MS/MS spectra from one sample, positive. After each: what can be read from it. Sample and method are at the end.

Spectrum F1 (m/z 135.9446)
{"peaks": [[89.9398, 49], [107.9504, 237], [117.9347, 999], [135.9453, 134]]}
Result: Reads as inorganic or metal-containing ion. Confidence 0.80. RT = 241 s

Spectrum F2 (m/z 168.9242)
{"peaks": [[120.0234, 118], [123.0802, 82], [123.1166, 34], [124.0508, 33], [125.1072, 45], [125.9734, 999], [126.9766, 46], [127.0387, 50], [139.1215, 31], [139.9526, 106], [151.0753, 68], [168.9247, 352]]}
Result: Reads as iron adduct ion (FeCH5O4S+). A better scan would help confirm this. Confidence 0.61. RT = 246 s

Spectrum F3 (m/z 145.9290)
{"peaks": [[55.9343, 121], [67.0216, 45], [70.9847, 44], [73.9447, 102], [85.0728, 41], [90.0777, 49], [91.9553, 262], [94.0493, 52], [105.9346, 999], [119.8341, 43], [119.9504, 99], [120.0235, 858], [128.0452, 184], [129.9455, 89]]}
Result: Reads as inorganic or metal-containing ion. Confidence 0.80. RT = 247 s

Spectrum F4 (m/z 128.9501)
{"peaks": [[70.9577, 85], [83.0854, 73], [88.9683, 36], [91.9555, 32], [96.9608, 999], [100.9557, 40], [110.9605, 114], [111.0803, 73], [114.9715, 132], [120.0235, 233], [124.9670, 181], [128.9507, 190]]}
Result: Reads as inorganic or metal-containing ion. Confidence 0.80. RT = 249 s

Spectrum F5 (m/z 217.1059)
{"peaks": [[111.0439, 66, "C6H7O2+ (C4H10O3 lost)"], [111.0803, 42, "C7H11O+ (C3H6O4 lost)"], [120.0235, 33], [155.0701, 999, "C8H11O3+ (C2H6O2 lost)"], [173.0807, 469, "C8H13O4+ (C2H4O lost)"], [199.0963, 474, "C10H15O4+ (H2O lost)"]]}
Result: Best ion formula, uncertain: C10H17O5+. This spectrum alone may not be enough to confirm it. Confidence 0.78. RT = 250 s.
Chance of each structure: Lactone G (AA-DEG), O=C1CCCCC(=O)OCCOCCO1 as [M+H]+, p=0.27; bis(2-hydroxyethyl) hexanedioate, O=C(CCCCC(=O)OCCO)OCCO as [M+H-H2O]+, p=0.07; 6-[2-(2-hydroxyethoxy)ethoxy]-6-oxohexanoic acid, O=C(O)CCCCC(=O)OCCOCCO as [M+H-H2O]+, p=0.07; other, p=0.59

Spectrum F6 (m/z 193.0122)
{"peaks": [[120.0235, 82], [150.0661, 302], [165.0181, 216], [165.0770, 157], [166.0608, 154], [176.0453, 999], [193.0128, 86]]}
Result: Best ion formula, uncertain: C9H5O5+. A better scan would help confirm this. Some main peaks are unassigned, so the spectrum may be mixed. RT = 257 s

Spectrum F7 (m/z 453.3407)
{"peaks": [[209.1650, 105, "C12H21N2O+"], [226.1915, 53, "C12H24N3O+"], [336.2282, 118, "C18H30N3O3+ (C6H15NO lost)"], [417.3227, 31], [435.3330, 999, "C24H43N4O3+ (H2O lost)"], [453.3435, 395, "C24H45N4O4+ (precursor)"]]}
Result: [M+H]+ of C24H44N4O4; best candidate, uncertain: O=C1CCCCC(=O)NCCCCCCNC(=O)CCCCC(=O)NCCCCCCN1. Class: Lactams. Confidence 0.64. RT = 260 s.
Chance of each structure for C24H44N4O4 [M+H]+: O=C1CCCCC(=O)NCCCCCCNC(=O)CCCCC(=O)NCCCCCCN1, p=0.64; O=C1CCCCCNC(=O)CCCCCNC(=O)CCCCCNC(=O)CCCCCN1, p=0.08; other, p=0.28

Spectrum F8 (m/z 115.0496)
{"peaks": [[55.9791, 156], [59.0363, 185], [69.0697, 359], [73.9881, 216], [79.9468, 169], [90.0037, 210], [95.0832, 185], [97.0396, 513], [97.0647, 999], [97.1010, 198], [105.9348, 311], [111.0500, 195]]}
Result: Precursor loses H2O to 97.0396. By mass alone: 97.0396 C4H5N2O+. RT = 261 s

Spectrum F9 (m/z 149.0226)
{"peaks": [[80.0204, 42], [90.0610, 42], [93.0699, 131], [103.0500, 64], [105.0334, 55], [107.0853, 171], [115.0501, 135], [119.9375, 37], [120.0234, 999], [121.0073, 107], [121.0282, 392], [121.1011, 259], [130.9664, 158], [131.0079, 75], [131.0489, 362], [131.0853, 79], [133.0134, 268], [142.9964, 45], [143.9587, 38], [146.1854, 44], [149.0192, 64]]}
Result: Best ion formula, uncertain: C8H5O3+. This spectrum alone may not be enough to confirm it. Some main peaks are unassigned, so the spectrum may be mixed. RT = 262 s

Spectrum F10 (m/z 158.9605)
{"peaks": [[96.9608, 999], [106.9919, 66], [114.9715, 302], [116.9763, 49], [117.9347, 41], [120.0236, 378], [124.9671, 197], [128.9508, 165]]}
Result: Reads as inorganic or metal-containing ion. Confidence 0.80. RT = 272 s

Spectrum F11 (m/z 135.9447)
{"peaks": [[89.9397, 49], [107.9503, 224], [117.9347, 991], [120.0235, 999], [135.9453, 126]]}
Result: Reads as inorganic or metal-containing ion. Confidence 0.80. RT = 274 s

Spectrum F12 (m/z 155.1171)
{"peaks": [[83.0489, 31], [92.9665, 31], [96.0806, 57, "C6H10N+ (C2H5NO lost)"], [109.1011, 35], [111.0440, 93], [112.0756, 999, "C6H10NO+ (C2H5N lost)"], [120.0235, 436], [127.0753, 132], [137.0598, 59], [137.0960, 45], [137.1073, 30], [138.0912, 43, "C8H12NO+ (NH3 lost)"]]}
Result: Likely formula C8H14N2O ([M+H]+, ion C8H15N2O+). Confidence 0.87. RT = 286 s

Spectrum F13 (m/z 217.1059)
{"peaks": [[111.0440, 64, "C6H7O2+ (C4H10O3 lost)"], [111.0803, 33], [120.0235, 67], [155.0702, 999, "C8H11O3+ (C2H6O2 lost)"], [173.0807, 447, "C8H13O4+ (C2H4O lost)"], [199.0963, 459, "C10H15O4+ (H2O lost)"]]}
Result: Best ion formula, uncertain: C10H17O5+. This spectrum alone may not be enough to confirm it. Confidence 0.70. RT = 289 s.
Chance of each structure: bis(2-hydroxyethyl) hexanedioate, O=C(CCCCC(=O)OCCO)OCCO as [M+H-H2O]+, p=0.09; Lactone G (AA-DEG), O=C1CCCCC(=O)OCCOCCO1 as [M+H]+, p=0.09; 6-[2-(2-hydroxyethoxy)ethoxy]-6-oxohexanoic acid, O=C(O)CCCCC(=O)OCCOCCO as [M+H-H2O]+, p=0.06; other, p=0.76

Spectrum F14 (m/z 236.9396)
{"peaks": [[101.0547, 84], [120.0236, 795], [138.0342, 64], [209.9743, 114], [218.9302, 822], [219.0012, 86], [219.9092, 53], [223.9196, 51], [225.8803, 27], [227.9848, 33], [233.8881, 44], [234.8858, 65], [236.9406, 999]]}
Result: Reads as inorganic or metal-containing ion. Confidence 0.80. RT = 379 s

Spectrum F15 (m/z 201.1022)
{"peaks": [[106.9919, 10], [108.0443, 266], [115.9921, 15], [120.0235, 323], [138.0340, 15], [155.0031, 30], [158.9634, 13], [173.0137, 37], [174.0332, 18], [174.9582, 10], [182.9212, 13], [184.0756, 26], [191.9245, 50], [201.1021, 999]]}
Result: Best ion formula, uncertain: C12H13N2O+. This spectrum alone may not be enough to confirm it. RT = 383 s

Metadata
Source given for the study: environmental samples
Acquired on: LTQ Orbitrap Velos Pro
This injection: treatment: DBNPA biocide; health: hydraulic fracturing impacted; microcosm type: biotic; material: stream water; time: day 21; setting: Alex Branch stream
Dataset: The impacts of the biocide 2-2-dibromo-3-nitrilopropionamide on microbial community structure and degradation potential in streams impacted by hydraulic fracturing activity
